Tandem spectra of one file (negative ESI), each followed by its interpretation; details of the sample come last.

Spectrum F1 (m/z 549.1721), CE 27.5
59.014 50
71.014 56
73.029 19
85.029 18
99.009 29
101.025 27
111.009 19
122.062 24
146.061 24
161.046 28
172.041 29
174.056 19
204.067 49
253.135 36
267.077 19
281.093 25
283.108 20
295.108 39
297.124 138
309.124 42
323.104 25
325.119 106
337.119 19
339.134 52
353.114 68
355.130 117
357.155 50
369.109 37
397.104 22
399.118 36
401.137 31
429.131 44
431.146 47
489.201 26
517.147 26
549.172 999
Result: C25H29N2O12-; most likely C25H30N2O12 as [M-H]-. No structure assigned.
Annotated peaks: 549.172 C25H29N2O12- (precursor); 517.147 C24H25N2O11- (CH4O lost); 431.146 C21H23N2O8- (C4H6O4 lost); 429.131 C21H21N2O8- (C4H8O4 lost); 401.137 C20H21N2O7- (C5H8O5 lost); 399.118 C17H21NO10-•; 397.104 C20H17N2O7- (C5H12O5 lost); 369.109 C19H17N2O6- (C6H12O6 lost); 357.155 C17H25O8- (C8H4N2O4 lost); 355.130 C19H19N2O5- (C6H10O7 lost); 353.114 C19H17N2O5- (C6H12O7 lost); 339.134 C19H19N2O4-; 337.119 C19H17N2O4-; 325.119 C18H17N2O4-; 323.104 C18H15N2O4-; 309.124 C18H17N2O3-; 297.124 C17H17N2O3-; 295.108 C17H15N2O3-; 281.093 C16H13N2O3-; 267.077 C15H11N2O3-; 253.135 C16H17N2O-; 204.067 C11H10NO3-; 174.056 C10H8NO2-; 172.041 C10H6NO2-; 161.046 C6H9O5-; 146.061 C9H8NO-; 122.062 C7H8NO-; 111.009 C5H3O3-; 101.025 C4H5O3-; 99.009 C4H3O3-; 85.029 C4H5O2-; 73.029 C3H5O2-; 71.014 C3H3O2-; 59.014 C2H3O2-

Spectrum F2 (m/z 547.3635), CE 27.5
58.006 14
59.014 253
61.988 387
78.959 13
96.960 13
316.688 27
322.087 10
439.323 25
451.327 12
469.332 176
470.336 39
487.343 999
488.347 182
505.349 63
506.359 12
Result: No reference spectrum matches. Formula: undetermined. Mass differences fit C2H4O2 to 487.343. By mass alone: 59.014 C2H3O2-.

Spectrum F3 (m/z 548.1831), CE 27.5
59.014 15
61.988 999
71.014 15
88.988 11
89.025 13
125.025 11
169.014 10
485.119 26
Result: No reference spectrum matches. Formula candidates: C19H34NO17- (91% of fragment height).

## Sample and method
Study organism: Quercus aliena var. acutiserrata
MS platform: Q Exactive
Data set: Reference metabolome of Quercus aliena var. acutiserrata, several tissues, redundant spectra removed
